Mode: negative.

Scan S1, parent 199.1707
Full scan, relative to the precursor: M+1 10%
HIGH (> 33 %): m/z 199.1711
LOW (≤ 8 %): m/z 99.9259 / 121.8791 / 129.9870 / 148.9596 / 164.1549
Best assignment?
Best ion formula, uncertain: C12H23O2-. RT = 962 s Energy setting: 40.

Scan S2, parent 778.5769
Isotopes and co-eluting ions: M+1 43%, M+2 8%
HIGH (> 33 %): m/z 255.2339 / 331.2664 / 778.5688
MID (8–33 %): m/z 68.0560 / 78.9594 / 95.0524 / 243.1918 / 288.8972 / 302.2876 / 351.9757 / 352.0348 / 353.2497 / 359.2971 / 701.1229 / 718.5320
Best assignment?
Best ion formula, uncertain: C45H81NO7P-. RT = 963 s Energy setting: 40.

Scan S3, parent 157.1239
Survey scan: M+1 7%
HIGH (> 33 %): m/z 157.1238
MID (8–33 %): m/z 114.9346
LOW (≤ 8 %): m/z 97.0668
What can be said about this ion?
Ion C9H17O2-, likely [M-H]- of C9H18O2; structure open. RT = 964 s Energy setting: 40.

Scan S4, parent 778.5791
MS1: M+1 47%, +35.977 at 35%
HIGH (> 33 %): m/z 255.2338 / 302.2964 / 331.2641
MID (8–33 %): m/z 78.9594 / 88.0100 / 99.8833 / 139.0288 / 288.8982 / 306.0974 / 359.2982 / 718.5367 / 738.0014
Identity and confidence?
Ion C45H81NO7P-, likely [M-H]- of C45H82NO7P; structure open. Likely class: Glycerophospholipids. This scan alone may not settle the call. RT = 964 s Energy setting: 40.

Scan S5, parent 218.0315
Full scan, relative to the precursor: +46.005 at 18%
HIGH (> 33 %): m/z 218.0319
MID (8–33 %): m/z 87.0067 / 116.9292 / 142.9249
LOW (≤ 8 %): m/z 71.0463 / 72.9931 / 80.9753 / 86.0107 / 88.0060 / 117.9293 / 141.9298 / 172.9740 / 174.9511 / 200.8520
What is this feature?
Reads as inorganic or metal-containing ion. This scan alone may not settle the call. RT = 964 s Energy setting: 40.

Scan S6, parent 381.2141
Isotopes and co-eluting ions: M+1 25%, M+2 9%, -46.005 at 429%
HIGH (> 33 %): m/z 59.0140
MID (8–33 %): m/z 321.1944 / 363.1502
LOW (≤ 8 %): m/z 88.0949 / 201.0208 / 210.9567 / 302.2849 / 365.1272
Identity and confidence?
Tentative formulas, best first: C17H33O9-, score 0.28. RT = 964 s Energy setting: 40.

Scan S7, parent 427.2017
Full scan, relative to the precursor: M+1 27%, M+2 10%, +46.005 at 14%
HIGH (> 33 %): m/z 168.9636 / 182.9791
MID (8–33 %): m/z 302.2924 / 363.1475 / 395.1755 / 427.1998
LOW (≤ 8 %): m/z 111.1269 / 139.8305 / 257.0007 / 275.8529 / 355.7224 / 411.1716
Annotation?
Neutral losses: CH4O to 395.1755. Tentative formulas, best first: C18H35O9S-, score 0.16. RT = 964 s Energy setting: 40.

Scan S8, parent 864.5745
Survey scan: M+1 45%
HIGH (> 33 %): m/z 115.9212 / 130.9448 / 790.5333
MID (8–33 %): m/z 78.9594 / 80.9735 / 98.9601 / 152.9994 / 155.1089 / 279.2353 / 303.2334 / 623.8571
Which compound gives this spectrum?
Best ion formula, uncertain: C48H83NO10P-. Much of the strong signal is not assigned to this ion. RT = 965 s Energy setting: 40.

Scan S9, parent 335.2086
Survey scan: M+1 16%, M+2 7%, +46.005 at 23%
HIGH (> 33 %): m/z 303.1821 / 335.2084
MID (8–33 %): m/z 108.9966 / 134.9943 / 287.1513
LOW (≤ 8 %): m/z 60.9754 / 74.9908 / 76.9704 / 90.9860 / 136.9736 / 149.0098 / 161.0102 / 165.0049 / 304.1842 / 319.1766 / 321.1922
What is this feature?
Neutral losses: CH4O to 303.1821. Tentative formulas, best first: C16H31O7-, score 0.87. Top candidate: [M-H]- of C16H32O7. RT = 965 s Energy setting: 40.

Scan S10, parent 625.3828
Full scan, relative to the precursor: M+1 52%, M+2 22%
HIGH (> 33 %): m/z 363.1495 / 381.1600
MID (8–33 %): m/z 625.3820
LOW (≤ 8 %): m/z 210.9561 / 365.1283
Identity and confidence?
Tentative formulas, best first: C31H61O8S2-, score 0.84; C33H58N2O5PS-, score 0.16. Top candidate: [M-H]- of C31H62O8S2. RT = 965 s Energy setting: 40.

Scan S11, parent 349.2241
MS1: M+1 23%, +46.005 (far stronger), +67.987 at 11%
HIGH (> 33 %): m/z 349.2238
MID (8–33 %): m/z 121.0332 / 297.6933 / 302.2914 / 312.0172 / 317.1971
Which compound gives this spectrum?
Neutral losses: CH4O to 317.1971. Best ion formula, uncertain: C17H33O7-. RT = 965 s Energy setting: 40.

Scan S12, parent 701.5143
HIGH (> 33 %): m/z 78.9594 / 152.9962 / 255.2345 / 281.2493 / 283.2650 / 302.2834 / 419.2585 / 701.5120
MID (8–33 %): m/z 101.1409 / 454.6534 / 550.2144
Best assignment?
Likely the lipid PA 36:1 (C39H75O8P, [M-H]-). The spectrum may be mixed. RT = 966 s Energy setting: 40.

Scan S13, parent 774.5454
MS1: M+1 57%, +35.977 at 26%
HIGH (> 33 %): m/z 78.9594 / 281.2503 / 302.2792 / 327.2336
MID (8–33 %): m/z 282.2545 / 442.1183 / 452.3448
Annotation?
Assigned ions: 327.2336 C22H31O2-, 78.9594 O3P-. Best ion formula, uncertain: C45H77NO7P-. RT = 966 s Energy setting: 40.

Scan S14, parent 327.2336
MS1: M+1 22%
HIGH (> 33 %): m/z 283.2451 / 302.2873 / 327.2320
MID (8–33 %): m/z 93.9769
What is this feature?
Best ion formula, uncertain: C22H31O2-. May be an in-source fragment. RT = 966 s Energy setting: 40.

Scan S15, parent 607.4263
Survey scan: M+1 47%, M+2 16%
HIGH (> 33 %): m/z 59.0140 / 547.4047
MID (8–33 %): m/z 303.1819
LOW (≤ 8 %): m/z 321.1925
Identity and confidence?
Neutral losses: C2H4O2 to 547.4047. RT = 967 s Energy setting: 40.

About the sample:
Organism: Mus musculus
MS platform: Thermo Q Exactive HF hybrid Orbitrap
Study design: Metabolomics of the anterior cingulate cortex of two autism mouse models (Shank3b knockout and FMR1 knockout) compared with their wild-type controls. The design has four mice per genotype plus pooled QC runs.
Genotype: FMR1 knockout
Material: anterior cingulate cortex
This injection: chromatography: Reversed phase; Thermo Hypersil GOLD aQ (100 x 2.1mm,1.9um); sample source: Anterior Cingulate Cortex; treatment: KO
Title: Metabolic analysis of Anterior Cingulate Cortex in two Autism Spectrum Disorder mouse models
